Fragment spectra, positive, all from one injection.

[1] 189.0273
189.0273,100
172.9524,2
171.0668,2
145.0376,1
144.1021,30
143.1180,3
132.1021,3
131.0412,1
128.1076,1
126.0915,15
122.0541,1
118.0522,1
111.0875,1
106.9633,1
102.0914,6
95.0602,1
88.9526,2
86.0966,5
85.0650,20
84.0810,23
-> Ion formula C7H6N2NaO3+; adduct and structure open. Another ion of the same compound would help confirm this. Eluted at 0.7 min.

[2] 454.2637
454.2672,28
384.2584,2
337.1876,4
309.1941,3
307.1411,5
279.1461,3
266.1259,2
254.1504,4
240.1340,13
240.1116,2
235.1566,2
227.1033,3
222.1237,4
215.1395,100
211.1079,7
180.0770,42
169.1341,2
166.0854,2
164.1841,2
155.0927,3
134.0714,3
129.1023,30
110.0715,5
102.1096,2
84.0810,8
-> Fragments with one fitting formula: 129.1023 C6H13N2O+, 84.0810 C5H10N+. No confident formula. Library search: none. Eluted at 0.7 min.

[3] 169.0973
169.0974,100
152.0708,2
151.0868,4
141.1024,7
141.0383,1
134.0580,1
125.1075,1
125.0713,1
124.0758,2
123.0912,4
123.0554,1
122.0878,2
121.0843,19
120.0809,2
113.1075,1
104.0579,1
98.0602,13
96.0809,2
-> Ion formula C8H13N2O2+; adduct and structure open. Eluted at 0.5 min.

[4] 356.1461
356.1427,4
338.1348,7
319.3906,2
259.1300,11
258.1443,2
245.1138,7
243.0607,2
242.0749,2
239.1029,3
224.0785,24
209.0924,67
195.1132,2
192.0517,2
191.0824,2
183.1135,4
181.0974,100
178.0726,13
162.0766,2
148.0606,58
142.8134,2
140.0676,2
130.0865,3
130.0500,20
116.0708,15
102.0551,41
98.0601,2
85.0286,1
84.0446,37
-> Ion C15H22N3O7+, likely [M+H]+ of C15H21N3O7; structure open. Eluted at 0.7 min.
Peaks: 356.1427: C15H22N3O7+ (precursor) | 338.1348: C15H20N3O6+ (loss of H2O) | 259.1300: C11H19N2O5+ (loss of C4H3NO2) | 245.1138: C10H17N2O5+ | 224.0785: C10H12N2O4+• | 209.0924: C10H13N2O3+ | 181.0974: C9H13N2O2+ | 148.0606: C5H10NO4+ | 130.0500: C5H8NO3+ | 116.0708: C5H10NO2+ | 102.0551: C4H8NO2+ | 84.0446: C4H6NO+

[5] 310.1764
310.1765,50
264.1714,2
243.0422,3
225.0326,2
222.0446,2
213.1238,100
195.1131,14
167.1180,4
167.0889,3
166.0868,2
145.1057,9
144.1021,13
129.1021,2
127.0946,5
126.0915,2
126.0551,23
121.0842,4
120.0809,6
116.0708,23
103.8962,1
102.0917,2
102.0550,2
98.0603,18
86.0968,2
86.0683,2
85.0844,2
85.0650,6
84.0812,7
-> [M+H]+ of C15H23N3O4; probably Pro-Pro-Pro, O=C(O)C1CCCN1C(=O)C1CCCN1C(=O)C1CCCN1 or a near isomer. Eluted at 0.6 min.
Peaks: 310.1765: C15H24N3O4+ (precursor) | 213.1238: C10H17N2O3+ (loss of C5H7NO) | 195.1131: C10H15N2O2+ | 144.1021: C7H14NO2+ | 126.0551: C6H8NO2+ | 120.0809: C8H10N+ | 116.0708: C5H10NO2+ | 98.0603: C5H8NO+ | 85.0650: C5H9O+ | 84.0812: C5H10N+
Possible structures for C15H23N3O4 [M+H]+ (probability): Pro-Pro-Pro, O=C(O)C1CCCN1C(=O)C1CCCN1C(=O)C1CCCN1 (0.73) | other (0.27)

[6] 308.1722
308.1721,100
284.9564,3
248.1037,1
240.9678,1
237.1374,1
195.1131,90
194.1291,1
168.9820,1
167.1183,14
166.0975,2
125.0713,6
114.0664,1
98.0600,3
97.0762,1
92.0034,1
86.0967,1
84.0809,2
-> Ion C14H22N5O3+, likely [M+H]+ of C14H21N5O3; structure open. Eluted at 0.7 min.
Peaks: 308.1721: C14H22N5O3+ (precursor) | 195.1131: C10H15N2O2+ | 167.1183: C9H15N2O+ | 125.0713: C6H9N2O+

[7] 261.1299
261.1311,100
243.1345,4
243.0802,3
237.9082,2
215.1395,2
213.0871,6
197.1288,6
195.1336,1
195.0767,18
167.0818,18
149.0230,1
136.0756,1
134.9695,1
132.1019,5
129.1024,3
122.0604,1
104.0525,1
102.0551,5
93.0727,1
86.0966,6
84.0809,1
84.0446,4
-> No confident formula. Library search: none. Eluted at 0.8 min.

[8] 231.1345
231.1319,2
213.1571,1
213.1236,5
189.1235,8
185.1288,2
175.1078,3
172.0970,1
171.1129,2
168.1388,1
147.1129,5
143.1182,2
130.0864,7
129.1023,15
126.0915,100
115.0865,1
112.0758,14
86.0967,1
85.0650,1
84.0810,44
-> Likely N,N'-Diacetyl-lysine, CC(=O)NCCCCC(NC(C)=O)C(=O)O (C10H18N2O4, [M+H]+). Class: Carboxylic acids and derivatives. Eluted at 0.6 min.
Peaks: 231.1319: C10H19N2O4+ (precursor) | 213.1236: C10H17N2O3+ (loss of H2O) | 189.1235: C8H17N2O3+ (loss of C2H2O) | 147.1129: C6H15N2O2+ (loss of C4H4O2) | 130.0864: C6H12NO2+ | 129.1023: C6H13N2O+ | 126.0915: C7H12NO+ | 112.0758: C6H10NO+ | 84.0810: C5H10N+
Possible structures for C10H18N2O4 [M+H]+ (probability): N,N'-Diacetyl-lysine, CC(=O)NCCCCC(NC(C)=O)C(=O)O (0.76) | other (0.24)

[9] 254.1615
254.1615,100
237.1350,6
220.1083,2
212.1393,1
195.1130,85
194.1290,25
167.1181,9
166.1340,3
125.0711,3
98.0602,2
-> [M+H]+ of C11H19N5O2; a weak lead is Verpacamide A, NC(N)=NCCCC1NC(=O)C2CCCN2C1=O or something close to it. Eluted at 0.6 min.
Peaks: 254.1615: C11H20N5O2+ (precursor) | 237.1350: C11H17N4O2+ (loss of NH3) | 195.1130: C10H15N2O2+ (loss of CH5N3) | 194.1290: C10H16N3O+ (loss of CH4N2O) | 167.1181: C9H15N2O+ (loss of C2H5N3O)
Possible structures for C11H19N5O2 [M+H]+ (probability): Verpacamide A, NC(N)=NCCCC1NC(=O)C2CCCN2C1=O (0.60) | other (0.40)

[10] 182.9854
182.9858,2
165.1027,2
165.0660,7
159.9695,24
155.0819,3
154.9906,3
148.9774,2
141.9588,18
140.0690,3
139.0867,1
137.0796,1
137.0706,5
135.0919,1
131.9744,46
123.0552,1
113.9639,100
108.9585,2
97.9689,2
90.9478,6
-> Likely inorganic or metal-containing ion. Eluted at 0.7 min.

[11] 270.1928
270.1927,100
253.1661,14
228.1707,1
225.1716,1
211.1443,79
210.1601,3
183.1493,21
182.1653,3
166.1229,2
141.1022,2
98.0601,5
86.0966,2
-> [M+H]+ of C12H23N5O2; a weak lead is cyclo(L-Leu-Arg), CC(C)CC1NC(=O)C(CCCNC(=N)N)NC1=O or something close to it. Class: Carboxylic acids and derivatives. Eluted at 1.0 min.
Peaks: 270.1927: C12H24N5O2+ (precursor) | 253.1661: C12H21N4O2+ (loss of NH3) | 211.1443: C11H19N2O2+ (loss of CH5N3) | 183.1493: C10H19N2O+ (loss of C2H5N3O) | 98.0601: C5H8NO+
Possible structures for C12H23N5O2 [M+H]+ (probability): cyclo(L-Leu-Arg), CC(C)CC1NC(=O)C(CCCNC(=N)N)NC1=O (0.36) | CCC(C)C1NC(=O)C(CCCNC(=N)N)NC1=O (in silico) (0.08) | other (0.56)

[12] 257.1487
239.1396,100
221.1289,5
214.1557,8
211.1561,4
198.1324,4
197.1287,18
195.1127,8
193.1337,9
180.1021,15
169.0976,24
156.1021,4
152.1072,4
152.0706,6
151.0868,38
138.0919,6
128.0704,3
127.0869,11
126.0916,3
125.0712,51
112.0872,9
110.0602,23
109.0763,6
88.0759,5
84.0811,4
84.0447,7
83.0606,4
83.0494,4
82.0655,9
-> Ion formula probably C12H21N2O4+. Another ion of the same compound would help confirm this. Eluted at 0.6 min.
Peaks: 239.1396: C12H19N2O3+ (loss of H2O) | 221.1289: C12H17N2O2+ (loss of 2 H2O) | 197.1287: C10H17N2O2+ (loss of C2H4O2) | 195.1127: C10H15N2O2+ (loss of C2H6O2) | 193.1337: C11H17N2O+ (loss of CH2O2 + H2O) | 180.1021: C10H14NO2+ (loss of C2H7NO2) | 169.0976: C8H13N2O2+ (loss of C4H8O2) | 152.0706: C8H10NO2+ | 151.0868: C8H11N2O+ | 138.0919: C8H12NO+ | 127.0869: C6H11N2O+ | 125.0712: C6H9N2O+ | 110.0602: C6H8NO+ | 109.0763: C6H9N2+ | 88.0759: C4H10NO+ | 84.0447: C4H6NO+ | 83.0606: C4H7N2+ | 82.0655: C5H8N+

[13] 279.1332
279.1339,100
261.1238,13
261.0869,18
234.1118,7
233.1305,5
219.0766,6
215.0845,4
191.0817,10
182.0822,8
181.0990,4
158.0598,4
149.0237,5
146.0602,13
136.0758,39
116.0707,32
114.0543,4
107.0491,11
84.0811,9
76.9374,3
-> Ion formula probably C14H19N2O4+. This scan alone may not settle the call. Eluted at 0.6 min.
Peaks: 279.1339: C14H19N2O4+ (precursor) | 261.1238: C14H17N2O3+ (loss of H2O) | 234.1118: C13H16NO3+ (loss of CH3NO) | 219.0766: C11H11N2O3+ (loss of C3H8O) | 191.0817: C10H11N2O2+ (loss of C4H8O2) | 182.0822: C9H12NO3+ (loss of C5H7NO) | 158.0598: C10H8NO+ | 149.0237: C8H5O3+ | 146.0602: C9H8NO+ | 136.0758: C8H10NO+ | 116.0707: C5H10NO2+ | 114.0543: C5H8NO2+ | 107.0491: C7H7O+ | 84.0811: C5H10N+
Possible structures for C14H18N2O4 [M+H]+ (probability): tyrosyl-proline, NC(Cc1ccc(O)cc1)C(=O)N1CCCC1C(=O)O (0.34) | prolyltyrosine, O=C(O)C(Cc1ccc(O)cc1)NC(=O)C1CCCN1 (0.09) | NC(Cc1ccc(O)cc1)C(=O)OC(=O)C1CCCN1 (0.04) | other (0.53)

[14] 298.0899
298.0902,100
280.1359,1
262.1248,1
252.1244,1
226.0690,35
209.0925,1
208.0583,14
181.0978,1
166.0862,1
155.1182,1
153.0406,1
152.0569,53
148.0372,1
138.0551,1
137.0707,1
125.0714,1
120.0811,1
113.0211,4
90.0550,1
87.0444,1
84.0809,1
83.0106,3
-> Ion formula C11H17NNaO7+; adduct and structure open. This scan alone may not settle the call. Eluted at 0.6 min.

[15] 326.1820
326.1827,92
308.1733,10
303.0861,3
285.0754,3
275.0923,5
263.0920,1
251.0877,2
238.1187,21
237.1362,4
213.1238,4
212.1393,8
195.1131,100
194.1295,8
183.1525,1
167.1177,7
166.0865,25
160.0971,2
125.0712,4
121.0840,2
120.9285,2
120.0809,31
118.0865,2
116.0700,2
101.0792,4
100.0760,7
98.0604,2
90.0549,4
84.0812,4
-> Ion formula probably C14H24N5O4+. Eluted at 0.7 min.
Peaks: 326.1827: C14H24N5O4+ (precursor) | 308.1733: C14H22N5O3+ (loss of H2O) | 238.1187: C11H16N3O3+ (loss of C3H8N2O) | 212.1393: C10H18N3O2+ | 195.1131: C10H15N2O2+ | 194.1295: C10H16N3O+ | 167.1177: C9H15N2O+ | 166.0865: C9H12NO2+ | 125.0712: C6H9N2O+ | 120.0809: C8H10N+ | 100.0760: C5H10NO+ | 84.0812: C5H10N+

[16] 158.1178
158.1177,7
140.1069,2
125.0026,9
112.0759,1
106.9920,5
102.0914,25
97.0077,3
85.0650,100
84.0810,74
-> Tentatively N-(4-oxopentyl)propanamide, CCC(=O)NCCCC(C)=O (C8H15NO2, [M+H]+). Eluted at 0.9 min.
Peaks: 158.1177: C8H16NO2+ (precursor) | 102.0914: C5H12NO+ (loss of C3H4O) | 85.0650: C5H9O+ (loss of C3H7NO) | 84.0810: C5H10N+ (loss of C3H6O2)
Possible structures for C8H15NO2 [M+H]+ (probability): N-(4-oxopentyl)propanamide, CCC(=O)NCCCC(C)=O (0.70) | other (0.30)

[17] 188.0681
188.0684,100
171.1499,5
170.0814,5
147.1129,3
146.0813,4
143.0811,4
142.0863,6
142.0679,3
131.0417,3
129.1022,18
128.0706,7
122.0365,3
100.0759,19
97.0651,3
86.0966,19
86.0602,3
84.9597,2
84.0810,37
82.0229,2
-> Fragments with one fitting formula: 100.0759 C5H10NO+, 97.0651 C6H9O+, 86.0602 C4H8NO+, 84.0810 C5H10N+. Often a marker: 84.0810 (lysine or pipecolate immonium); isomers are possible. No confident formula. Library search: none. Eluted at 0.6 min.

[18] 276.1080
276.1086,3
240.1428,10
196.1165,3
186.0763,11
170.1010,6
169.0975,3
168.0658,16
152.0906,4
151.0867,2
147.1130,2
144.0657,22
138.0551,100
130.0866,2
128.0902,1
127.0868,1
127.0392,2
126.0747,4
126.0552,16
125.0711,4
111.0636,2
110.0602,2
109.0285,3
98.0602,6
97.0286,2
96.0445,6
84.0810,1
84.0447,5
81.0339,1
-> Likely N-Acetylmuramic Acid, CC(=O)NC1C(O)OC(CO)C(O)C1OC(C)C(=O)O (C11H19NO8, [M+H-H2O]+). Class: Organooxygen compounds. Eluted at 0.5 min.
Peaks: 276.1086: C11H18NO7+ (precursor) | 186.0763: C8H12NO4+ (loss of C3H6O3) | 168.0658: C8H10NO3+ | 144.0657: C6H10NO3+ | 138.0551: C7H8NO2+ | 126.0552: C6H8NO2+ | 98.0602: C5H8NO+ | 96.0445: C5H6NO+ | 84.0447: C4H6NO+
Possible structures (probability): N-Acetylmuramic Acid, CC(=O)NC1C(O)OC(CO)C(O)C1OC(C)C(=O)O as [M+H-H2O]+ (0.76) | CC(O)=NC1C2OCC(O2)C(O)C1OC(C)C(=O)O as [M+H]+ (0.13) | other (0.11)

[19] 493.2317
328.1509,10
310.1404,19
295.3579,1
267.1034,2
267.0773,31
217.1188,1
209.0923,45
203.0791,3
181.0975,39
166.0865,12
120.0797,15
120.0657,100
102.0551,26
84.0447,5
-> Ion C23H33N4O8+, likely [M+H]+ of C23H32N4O8; structure open. Eluted at 0.6 min.
Peaks: 328.1509: C14H22N3O6+ | 310.1404: C14H20N3O5+ | 267.0773: C15H11N2O3+ | 209.0923: C10H13N2O3+ | 181.0975: C9H13N2O2+ | 166.0865: C9H12NO2+ | 120.0657: C4H10NO3+ | 102.0551: C4H8NO2+ | 84.0447: C4H6NO+

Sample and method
Organism or sample type: Bacillus subtilis
Mass spectrometer: Q Exactive
Dataset: Bacillus-Fungus interaction IV
Accession: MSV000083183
